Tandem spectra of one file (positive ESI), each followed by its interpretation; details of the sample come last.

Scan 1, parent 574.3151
60.081 7 C3H10N+
67.055 8 C5H7+
81.070 10 C6H9+
86.097 22 C5H12N+
88.040 32 C3H6NO2+
98.984 11 H4O4P+
104.107 91 C5H14NO+
105.070 6 C8H9+
105.111 18
106.050 23 C3H8NO3+
125.000 9 C2H6O4P+
184.074 100 C5H15NO4P+
185.077 23
389.307 16 C25H41O3+ (C3H8NO6P lost)
Result: Probably LPS 22:4, C28H48NO9P, as [M+H]+. Confidence 0.72. RT 6.5 min.

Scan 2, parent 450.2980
53.045 4
60.081 21 C3H10N+
63.052 4
67.055 9 C5H7+
69.070 7 C5H9+
73.070 4
81.070 20 C6H9+
85.029 100 C4H5O2+
86.888 4
95.086 26 C7H11+
109.101 9 C8H13+
155.011 18 C5H8KO3+
179.882 4
358.213 5
Result: Ion formula probably C24H45KNO4+. This ion alone may not settle the call. Confidence 0.57. RT 6.5 min.

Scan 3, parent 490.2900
55.055 13 C4H7+
69.070 9 C5H9+
81.070 10 C6H9+
95.086 11 C7H11+
104.106 9 C5H14NO+
120.967 11
155.011 8
176.992 8 C3H7NaO5P+
226.940 11
292.302 8
310.310 8 C20H40NO+ (C2H6NaO6P lost)
327.291 40 C20H39O3+ (C2H7NNaO4P lost)
429.240 26
447.249 100 C20H41NaO7P+ (C2H5N lost)
Result: A weak lead: LPE 17:0, C22H46NO7P, [M+Na]+. Confidence 0.91. RT 6.5 min.

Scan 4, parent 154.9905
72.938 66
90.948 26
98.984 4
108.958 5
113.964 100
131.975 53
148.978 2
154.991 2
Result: Reads as inorganic or metal-containing ion. Confidence 0.80. RT 6.5 min.

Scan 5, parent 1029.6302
72.081 4 C4H10N+
84.081 5 C5H10N+
86.097 21 C5H12N+
98.895 3
104.107 100 C5H14NO+
129.101 3
296.309 4
485.265 14
544.345 4
620.724 4
752.933 5
Result: Ion formula probably C48H100KN2O14P2+. This ion alone may not settle the call. Confidence 0.65. RT 6.5 min.

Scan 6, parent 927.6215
70.066 7 C4H8N+
72.081 4 C4H10N+
81.070 6 C6H9+
84.081 12 C5H10N+
86.097 5 C5H12N+
98.984 4 H4O4P+
155.012 10 C3H8O5P+
173.022 5 C3H10O6P+
292.300 100 C20H38N+
293.305 12
310.310 55 C20H40NO+
311.314 5
446.305 34
464.315 76
Result: Ion formula probably C46H93N2O12P2+. Confidence 0.53. RT 6.5 min.

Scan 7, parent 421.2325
65.948 2
81.070 3 C6H9+
98.984 22
146.982 50 C2H5NaO4P+
155.011 18
203.045 6 C6H13NaO4P+
221.056 14 C6H15NaO5P+
234.129 3
266.284 3
321.144 33 C12H27NaO6P+ (C6H12O lost)
421.233 100 precursor
Result: Likely Tri(butoxyethyl)phosphate, CCCCOCCOP(=O)(OCCOCCCC)OCCOCCCC (C18H39O7P, [M+Na]+). Class: Organic phosphoric acids and derivatives. Confidence 0.84. RT 6.5 min.
Chance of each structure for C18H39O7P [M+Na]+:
Tri(butoxyethyl)phosphate, CCCCOCCOP(=O)(OCCOCCCC)OCCOCCCC, p=84%
tris[2-(2-methylpropoxy)ethyl] phosphate, CC(C)COCCOP(=O)(OCCOCC(C)C)OCCOCC(C)C, p=3%
something else, p=13%

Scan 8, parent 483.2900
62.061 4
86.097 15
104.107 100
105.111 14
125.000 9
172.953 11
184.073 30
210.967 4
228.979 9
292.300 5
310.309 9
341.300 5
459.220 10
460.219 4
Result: Low-mass fragments fit 104.107 C5H14NO+, 86.097 C5H12N+. RT 6.6 min.

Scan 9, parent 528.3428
86.097 19 C5H12N+
104.107 100 C5H14NO+
105.110 2
120.966 3
184.074 2
198.975 5
469.271 32 C23H43NaO6P+ (C3H9N lost)
470.271 2
485.265 17
528.343 3 precursor
Result: Probably LPC O-18:2, C26H52NO6P, as [M+Na]+. Confidence 0.81. RT 6.6 min.

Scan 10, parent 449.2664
57.034 19 C3H5O+
57.070 29 C4H9+
71.086 26 C5H11+
81.070 14 C6H9+
83.086 11 C6H11+
85.101 18 C6H13+
95.086 22 C7H11+
98.984 42 H4O4P+
137.000 87 C3H6O4P+
155.011 100 C3H8O5P+
193.026 15 C6H10O5P+
211.037 18 C6H12O6P+
313.274 55 C19H37O3+ (C3H5O4P lost)
449.266 36 precursor
Result: C22H42O7P+; most likely C22H41O7P as [M+H]+. No structure assigned. This ion alone may not settle the call. Confidence 0.82. RT 6.6 min.

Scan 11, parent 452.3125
81.930 3
83.086 3
84.081 8 C5H10N+
84.970 3
85.029 13 C4H5O2+
104.107 4 C5H14NO+
137.001 4 C3H6O4P+
155.010 15 C3H8O5P+
202.865 3
280.300 100 C19H38N+ (C3H9O6P lost)
280.328 5
298.311 45 C19H40NO+ (C3H7O5P lost)
434.305 24 C22H45NO5P+ (H2O lost)
452.316 14 precursor
Result: A weak lead: LPE O-17:1, C22H46NO6P, [M+H]+. A better scan would help confirm this. Confidence 0.57. RT 6.6 min.

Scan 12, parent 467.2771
57.070 28 C4H9+
71.086 26 C5H11+
81.070 11 C6H9+
83.086 12 C6H11+
85.101 14 C6H13+
95.086 20 C7H11+
98.984 21 H4O4P+
109.101 10 C8H13+
155.011 60 C3H8O5P+
294.306 10
313.274 100 C19H37O3+ (C3H7O5P lost)
314.276 9
327.289 8 C20H39O3+ (C2H5O5P lost)
449.265 8
Result: Ion formula probably C22H44O8P+. Class: Glycerophospholipids. Confidence 0.68. RT 6.6 min.

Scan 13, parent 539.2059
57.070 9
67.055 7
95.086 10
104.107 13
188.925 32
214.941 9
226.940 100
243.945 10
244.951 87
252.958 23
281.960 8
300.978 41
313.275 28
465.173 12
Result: Low-mass fragments fit 104.107 C5H14NO+, 95.086 C7H11+, 67.055 C5H7+, 57.070 C4H9+. RT 6.6 min.

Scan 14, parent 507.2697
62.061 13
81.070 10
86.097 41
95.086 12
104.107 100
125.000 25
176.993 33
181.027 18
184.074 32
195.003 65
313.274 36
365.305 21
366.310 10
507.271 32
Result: Low-mass fragments fit 104.107 C5H14NO+, 95.086 C7H11+, 86.097 C5H12N+, 81.070 C6H9+, 62.061 C2H8NO+. RT 6.6 min.

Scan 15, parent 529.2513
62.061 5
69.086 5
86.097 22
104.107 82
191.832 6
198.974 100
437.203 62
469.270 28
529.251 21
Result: Low-mass fragments fit 104.107 C5H14NO+, 86.097 C5H12N+. RT 6.6 min.

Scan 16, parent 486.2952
57.070 5 C4H9+
120.967 10
145.998 8 C2H6NNaO3P+
155.011 11
175.809 6
176.993 53 C3H7NaO5P+
292.713 6
310.672 7
313.274 60 C19H37O3+ (C4H9NNaO3P lost)
314.277 31
351.046 6
443.253 100 C21H41NaO6P+ (C2H5N lost)
443.304 8
Result: Probably LPE O-18:2, C23H46NO6P, as [M+Na]+. Confidence 0.83. RT 6.7 min.

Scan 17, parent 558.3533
75.999 2
81.071 3
86.097 19 C5H12N+
93.070 3
95.086 2
104.107 100 C5H14NO+
141.022 3
146.982 13 C2H5NaO4P+
176.993 3
195.003 14 C3H9NaO6P+
297.351 3
353.305 4 C22H41O3+
483.728 3
499.280 23 C24H45NaO7P+ (C3H9N lost)
Result: A weak lead: LPC 19:1, C27H54NO7P, [M+Na]+. Confidence 0.94. RT 6.7 min.

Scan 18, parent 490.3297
67.055 18 C5H7+
70.065 13 C4H8N+
81.070 29 C6H9+
84.081 11 C5H10N+
93.070 12 C7H9+
95.086 35 C7H11+
98.985 13 H4O4P+
109.101 14 C8H13+
121.101 12 C9H13+
155.011 14 C3H8O5P+
318.316 91 C22H40N+ (C3H9O6P lost)
336.326 100 C22H42NO+ (C3H7O5P lost)
472.319 38 C25H47NO5P+ (H2O lost)
490.331 41 precursor
Result: A weak lead: LPE O-20:3, C25H48NO6P, [M+H]+. Confidence 0.86. RT 6.7 min.

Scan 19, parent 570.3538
86.097 17 C5H12N+
104.107 100 C5H14NO+
146.982 15 C2H5NaO4P+
176.860 2
365.304 2
456.220 2
511.279 27 C25H45NaO7P+ (C3H9N lost)
570.353 8 precursor
Result: A weak lead: LPC 20:2, C28H54NO7P, [M+Na]+. Confidence 0.53. RT 6.7 min.

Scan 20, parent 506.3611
62.061 14 C2H8NO+
81.070 10 C6H9+
86.097 55 C5H12N+
88.039 15 C3H6NO2+
95.086 12 C7H11+
104.107 100 C5H14NO+
125.000 35 C2H6O4P+
176.993 11
181.026 19 C5H10O5P+
184.074 31 C5H15NO4P+
195.003 26
240.101 10 C8H19NO5P+
365.306 32 C23H41O3+ (C3H12NO3P lost)
506.361 58 precursor
Result: C26H53NO6P+; most likely C26H52NO6P as [M+H]+. No structure assigned. Class: Glycerophospholipids. Confidence 0.89. RT 6.7 min.

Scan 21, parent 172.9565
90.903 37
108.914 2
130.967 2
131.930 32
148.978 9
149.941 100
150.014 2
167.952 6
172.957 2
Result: Reads as inorganic or metal-containing ion. Confidence 0.80. RT 6.7 min.

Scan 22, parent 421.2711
57.070 27 C4H9+
67.055 7 C5H7+
69.070 2
71.086 18 C5H11+
81.070 14 C6H9+
83.086 8 C6H11+
85.101 13 C6H13+
95.086 22 C7H11+
97.102 12 C7H13+
98.984 41 H4O4P+
109.102 13 C8H13+
111.117 3
123.117 6 C9H15+
155.011 100 C3H8O5P+
Result: Ion formula probably C21H42O6P+. Class: Glycerophospholipids. Confidence 0.74. RT 6.8 min.
Chance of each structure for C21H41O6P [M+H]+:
CPA(18:0/0:0), CCCCCCCCCCCCCCCCCC(=O)OCC1COP(=O)(O)O1, p=41%
something else, p=59%

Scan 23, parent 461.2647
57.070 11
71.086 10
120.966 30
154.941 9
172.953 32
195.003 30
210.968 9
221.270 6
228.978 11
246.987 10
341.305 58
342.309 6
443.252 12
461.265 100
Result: The ion is C21H43NaO7P+. A better scan would help confirm this. RT 6.8 min.

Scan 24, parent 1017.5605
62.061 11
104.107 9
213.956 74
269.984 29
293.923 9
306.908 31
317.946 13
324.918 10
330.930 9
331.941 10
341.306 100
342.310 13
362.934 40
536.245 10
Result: Low-mass fragments fit 104.107 C5H14NO+, 62.061 C2H8NO+. RT 6.8 min.

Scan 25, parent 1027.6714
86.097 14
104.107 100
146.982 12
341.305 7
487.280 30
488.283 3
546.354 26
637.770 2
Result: Low-mass fragments fit 104.107 C5H14NO+, 86.097 C5H12N+. RT 6.8 min.

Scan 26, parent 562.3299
86.096 15 C5H12N+
104.107 100 C5H14NO+
105.987 2
125.001 3
184.074 23
418.890 2
503.254 7 C23H45KO7P+ (C3H9N lost)
Result: A weak lead: LPC 18:0, C26H54NO7P, [M+K]+. Confidence 0.55. RT 6.9 min.

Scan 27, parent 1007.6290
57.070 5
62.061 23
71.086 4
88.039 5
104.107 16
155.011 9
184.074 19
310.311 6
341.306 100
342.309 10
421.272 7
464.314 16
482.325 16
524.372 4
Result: Low-mass fragments fit 104.107 C5H14NO+, 62.061 C2H8NO+. RT 6.9 min.

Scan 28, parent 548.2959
86.097 17 C5H12N+
104.107 100 C5H14NO+
105.110 21
120.966 12
146.982 15 C2H5NaO4P+
184.074 17
195.003 7 C3H9NaO6P+
207.999 19 C3H8NNaO6P+
341.306 25 C21H41O3+
443.254 11 C21H41NaO6P+ (C3H7NO3 lost)
461.265 29 C21H43NaO7P+ (C3H5NO2 lost)
488.284 25
489.287 7
548.296 8 precursor
Result: A weak lead: LPS 18:0, C24H48NO9P, [M+Na]+. Confidence 0.66. RT 6.9 min.

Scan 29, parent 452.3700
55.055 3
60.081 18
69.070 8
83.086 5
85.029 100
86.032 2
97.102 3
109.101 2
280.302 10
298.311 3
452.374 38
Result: Low-mass fragments fit 85.029 C4H5O2+, 69.070 C5H9+, 60.081 C3H10N+. RT 6.9 min.

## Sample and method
Source: Mus musculus
Instrument: Q Exactive
Extract: methanol-water (1:1)
Material: colon
Method: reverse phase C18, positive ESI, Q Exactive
Title: ABX 3D Mouse Plates 1-16
